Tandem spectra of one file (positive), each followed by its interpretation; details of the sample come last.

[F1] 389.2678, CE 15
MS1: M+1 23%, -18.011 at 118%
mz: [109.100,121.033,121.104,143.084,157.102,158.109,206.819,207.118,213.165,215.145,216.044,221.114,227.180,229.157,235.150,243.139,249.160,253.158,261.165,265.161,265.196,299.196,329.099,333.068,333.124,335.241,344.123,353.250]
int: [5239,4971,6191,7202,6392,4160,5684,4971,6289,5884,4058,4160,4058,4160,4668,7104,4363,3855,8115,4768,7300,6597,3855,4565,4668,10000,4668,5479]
Tentative composition C24H37O4+. Some main peaks are unassigned, so the spectrum may be mixed. tR 7.1 min.

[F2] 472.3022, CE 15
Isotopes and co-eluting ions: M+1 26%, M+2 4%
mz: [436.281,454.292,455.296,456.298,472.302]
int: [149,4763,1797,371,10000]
annotation: [null,"C26H41NNaO4+",null,null,"C26H43NNaO5+ precursor"]
Tentative composition C26H43NNaO5+. tR 7.2 min.
Chance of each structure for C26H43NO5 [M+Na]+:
glycodeoxycholic acid, CC(CCC(=O)NCC(=O)O)C1CCC2C3CCC4CC(O)CCC4(C)C3CC(O)C12C 0.30
none of these 0.70

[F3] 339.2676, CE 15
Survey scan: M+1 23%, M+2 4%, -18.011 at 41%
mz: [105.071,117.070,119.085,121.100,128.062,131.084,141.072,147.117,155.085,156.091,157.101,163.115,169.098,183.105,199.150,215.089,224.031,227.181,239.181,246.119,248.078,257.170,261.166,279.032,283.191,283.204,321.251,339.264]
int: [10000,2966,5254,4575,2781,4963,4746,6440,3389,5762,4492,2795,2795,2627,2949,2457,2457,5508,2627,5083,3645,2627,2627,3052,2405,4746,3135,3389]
The ion is C24H35O+. Possibly formed in the source. Some main peaks are unassigned, so the spectrum may be mixed. tR 7.2 min.

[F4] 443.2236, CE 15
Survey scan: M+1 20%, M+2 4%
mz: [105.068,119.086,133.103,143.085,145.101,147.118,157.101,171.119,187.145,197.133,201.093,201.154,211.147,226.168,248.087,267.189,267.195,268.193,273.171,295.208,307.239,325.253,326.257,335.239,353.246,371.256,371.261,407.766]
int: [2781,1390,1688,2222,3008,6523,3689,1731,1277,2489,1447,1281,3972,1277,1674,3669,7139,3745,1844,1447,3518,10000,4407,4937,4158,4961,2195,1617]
Tentative composition C20H36NaO9+. A better scan would help confirm this. Some main peaks are unassigned, so the spectrum may be mixed. tR 7.3 min.

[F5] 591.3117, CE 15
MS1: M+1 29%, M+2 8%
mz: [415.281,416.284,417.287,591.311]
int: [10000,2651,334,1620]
annotation: ["C24H40NaO4+",null,null,"C30H48NaO10+ precursor"]
Tentatively deoxycholic acid 3-glucuronide, CC(CCC(=O)O)C1CCC2C3CCC4CC(OC5OC(C(=O)O)C(O)C(O)C5O)CCC4(C)C3CC(O)C12C or a related isomer (C30H48O10, [M+Na]+). Likely class: Steroids and steroid derivatives. tR 7.3 min.

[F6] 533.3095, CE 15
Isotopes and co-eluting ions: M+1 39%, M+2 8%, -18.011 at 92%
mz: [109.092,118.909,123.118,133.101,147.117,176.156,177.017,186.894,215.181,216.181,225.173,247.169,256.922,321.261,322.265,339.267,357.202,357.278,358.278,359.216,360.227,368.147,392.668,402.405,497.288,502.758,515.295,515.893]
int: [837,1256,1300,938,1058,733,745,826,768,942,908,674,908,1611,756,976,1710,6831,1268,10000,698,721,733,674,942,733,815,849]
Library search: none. No formula scored well. Precursor loses C6H8O6 to 357.278. Low-mass fragments fit 147.117 C11H15+, 123.118 C9H15+. tR 7.3 min.

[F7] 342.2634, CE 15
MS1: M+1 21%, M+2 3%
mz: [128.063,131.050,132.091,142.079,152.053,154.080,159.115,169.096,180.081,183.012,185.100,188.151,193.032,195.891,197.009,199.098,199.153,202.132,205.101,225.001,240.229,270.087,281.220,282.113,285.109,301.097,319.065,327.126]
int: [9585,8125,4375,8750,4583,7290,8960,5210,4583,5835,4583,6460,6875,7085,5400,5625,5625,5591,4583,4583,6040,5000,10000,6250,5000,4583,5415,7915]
The ion is C19H36NO4+. A better scan would help confirm this. Some main peaks are unassigned, so the spectrum may be mixed. tR 7.3 min.

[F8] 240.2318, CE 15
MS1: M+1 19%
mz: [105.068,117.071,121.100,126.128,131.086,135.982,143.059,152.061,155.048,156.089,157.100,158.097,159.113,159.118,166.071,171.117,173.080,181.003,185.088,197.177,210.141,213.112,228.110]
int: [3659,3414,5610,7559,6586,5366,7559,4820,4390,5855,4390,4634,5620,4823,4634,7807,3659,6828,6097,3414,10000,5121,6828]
The ion is C15H30NO+. A better scan would help confirm this. Some main peaks are unassigned, so the spectrum may be mixed. tR 7.4 min.

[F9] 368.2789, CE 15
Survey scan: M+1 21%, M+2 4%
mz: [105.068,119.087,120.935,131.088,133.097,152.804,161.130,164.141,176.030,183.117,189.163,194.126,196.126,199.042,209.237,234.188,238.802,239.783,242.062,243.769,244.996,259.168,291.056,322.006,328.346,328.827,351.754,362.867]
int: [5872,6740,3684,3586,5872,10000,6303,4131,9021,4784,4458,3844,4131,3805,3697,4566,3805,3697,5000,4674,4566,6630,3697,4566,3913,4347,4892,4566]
Tentative composition C21H38NO4+. Some main peaks are unassigned, so the spectrum may be mixed. tR 7.5 min.

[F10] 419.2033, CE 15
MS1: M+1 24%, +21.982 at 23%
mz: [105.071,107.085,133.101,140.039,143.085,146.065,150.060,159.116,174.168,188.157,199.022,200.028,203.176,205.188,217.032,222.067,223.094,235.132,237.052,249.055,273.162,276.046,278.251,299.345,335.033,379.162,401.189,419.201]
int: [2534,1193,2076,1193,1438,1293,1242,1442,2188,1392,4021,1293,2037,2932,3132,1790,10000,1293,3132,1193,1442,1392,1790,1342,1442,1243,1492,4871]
annotation: ["C8H9+",null,"C10H13+",null,"C11H11+",null,null,null,null,null,null,null,null,null,"C6H10NaO7+",null,"C10H16NaO4+",null,null,null,null,null,null,null,null,null,null,"C21H32NaO7+ precursor"]
Tentative composition C21H32NaO7+. tR 7.5 min.

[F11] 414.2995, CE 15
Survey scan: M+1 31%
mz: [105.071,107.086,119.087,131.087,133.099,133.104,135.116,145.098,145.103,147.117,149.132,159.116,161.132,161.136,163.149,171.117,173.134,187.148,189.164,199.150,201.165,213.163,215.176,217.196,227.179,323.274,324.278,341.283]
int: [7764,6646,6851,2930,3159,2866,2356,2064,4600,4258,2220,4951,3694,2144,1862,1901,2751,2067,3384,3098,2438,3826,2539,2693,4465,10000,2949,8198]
annotation: ["C8H9+","C8H11+",null,"C10H11+",null,null,"C10H15+",null,null,"C11H15+","C11H17+","C12H15+","C12H17+",null,"C12H19+","C13H15+","C13H17+","C14H19+","C14H21+","C15H19+","C15H21+","C16H21+",null,"C16H25+","C17H23+","C24H35+",null,"C24H37O+"]
Tentative composition C26H40NO3+. tR 7.5 min.

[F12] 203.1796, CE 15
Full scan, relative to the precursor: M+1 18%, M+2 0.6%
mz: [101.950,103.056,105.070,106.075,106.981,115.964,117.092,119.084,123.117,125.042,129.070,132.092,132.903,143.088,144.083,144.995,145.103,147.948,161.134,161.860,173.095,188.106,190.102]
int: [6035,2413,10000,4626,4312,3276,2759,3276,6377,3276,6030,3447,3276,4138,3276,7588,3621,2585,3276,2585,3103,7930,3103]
Tentative composition C15H23+. Some main peaks are unassigned, so the spectrum may be mixed. tR 7.5 min.

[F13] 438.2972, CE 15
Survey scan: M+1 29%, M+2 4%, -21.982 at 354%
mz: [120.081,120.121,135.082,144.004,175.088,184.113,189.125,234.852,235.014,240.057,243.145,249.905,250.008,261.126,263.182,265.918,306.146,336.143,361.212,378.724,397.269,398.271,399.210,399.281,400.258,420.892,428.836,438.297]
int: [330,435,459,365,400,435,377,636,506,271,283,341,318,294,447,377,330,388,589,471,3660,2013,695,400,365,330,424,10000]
The ion is C26H41NNaO3+. This ion alone may not settle the call. tR 7.5 min.

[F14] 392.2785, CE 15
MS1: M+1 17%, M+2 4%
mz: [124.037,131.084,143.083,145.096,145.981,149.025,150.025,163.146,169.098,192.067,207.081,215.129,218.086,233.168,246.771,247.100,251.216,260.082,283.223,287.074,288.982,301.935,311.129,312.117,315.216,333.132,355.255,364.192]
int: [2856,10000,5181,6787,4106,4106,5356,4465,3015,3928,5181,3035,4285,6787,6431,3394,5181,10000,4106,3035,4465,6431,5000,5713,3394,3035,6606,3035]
Tentative composition C23H38NO4+. A better scan would help confirm this. Some main peaks are unassigned, so the spectrum may be mixed. tR 7.6 min.

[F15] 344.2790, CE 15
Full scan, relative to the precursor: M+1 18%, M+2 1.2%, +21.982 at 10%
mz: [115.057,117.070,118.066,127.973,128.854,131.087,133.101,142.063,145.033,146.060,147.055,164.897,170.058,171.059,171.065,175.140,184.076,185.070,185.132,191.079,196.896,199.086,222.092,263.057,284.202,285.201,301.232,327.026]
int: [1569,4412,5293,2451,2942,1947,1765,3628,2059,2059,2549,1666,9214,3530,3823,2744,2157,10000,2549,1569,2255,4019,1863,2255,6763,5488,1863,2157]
Tentative composition C19H38NO4+. A better scan would help confirm this. Some main peaks are unassigned, so the spectrum may be mixed. tR 7.6 min.

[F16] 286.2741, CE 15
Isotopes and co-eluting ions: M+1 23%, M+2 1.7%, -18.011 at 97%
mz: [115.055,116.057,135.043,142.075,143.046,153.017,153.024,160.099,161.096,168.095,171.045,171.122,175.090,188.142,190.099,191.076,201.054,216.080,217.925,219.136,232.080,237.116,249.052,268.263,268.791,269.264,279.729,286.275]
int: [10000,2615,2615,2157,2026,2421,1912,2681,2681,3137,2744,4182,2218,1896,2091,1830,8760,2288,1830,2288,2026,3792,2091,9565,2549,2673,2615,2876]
Tentative composition C17H36NO2+. Some main peaks are unassigned, so the spectrum may be mixed. tR 7.6 min.

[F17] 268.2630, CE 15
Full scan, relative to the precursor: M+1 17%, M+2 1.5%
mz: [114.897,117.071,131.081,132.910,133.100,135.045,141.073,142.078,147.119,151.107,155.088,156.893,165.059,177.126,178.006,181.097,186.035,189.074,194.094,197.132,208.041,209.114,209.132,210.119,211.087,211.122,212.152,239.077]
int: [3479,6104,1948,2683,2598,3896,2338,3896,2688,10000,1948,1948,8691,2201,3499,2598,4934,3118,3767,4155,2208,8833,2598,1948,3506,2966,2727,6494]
Tentative composition C17H34NO+. This ion alone may not settle the call. Some main peaks are unassigned, so the spectrum may be mixed. tR 7.6 min.

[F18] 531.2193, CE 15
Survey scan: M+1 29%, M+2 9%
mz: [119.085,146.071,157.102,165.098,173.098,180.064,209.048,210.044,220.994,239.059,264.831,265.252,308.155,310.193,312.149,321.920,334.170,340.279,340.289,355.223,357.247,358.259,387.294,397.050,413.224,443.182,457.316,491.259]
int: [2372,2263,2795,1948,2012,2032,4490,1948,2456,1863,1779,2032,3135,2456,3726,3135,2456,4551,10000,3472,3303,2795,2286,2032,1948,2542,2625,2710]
Tentative composition C26H36NaO10+. A better scan would help confirm this. tR 7.6 min.

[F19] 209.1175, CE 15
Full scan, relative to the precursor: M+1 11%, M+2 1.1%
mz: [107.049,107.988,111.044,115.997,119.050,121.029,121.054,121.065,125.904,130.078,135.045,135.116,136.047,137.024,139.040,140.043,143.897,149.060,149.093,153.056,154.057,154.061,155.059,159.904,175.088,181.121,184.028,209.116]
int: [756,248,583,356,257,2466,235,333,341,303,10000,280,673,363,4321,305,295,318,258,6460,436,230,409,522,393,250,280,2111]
annotation: ["C7H7O+",null,"C6H7O2+",null,null,"C7H5O2+",null,null,null,null,"C8H7O2+",null,null,null,"C7H7O3+",null,null,null,null,"C8H9O3+",null,null,null,null,null,null,null,"C12H17O3+ precursor"]
Ion C12H17O3+, likely [M+H]+ of C12H16O3; structure open. tR 7.6 min.

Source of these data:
MS platform: Waters SYNAPT G2-S
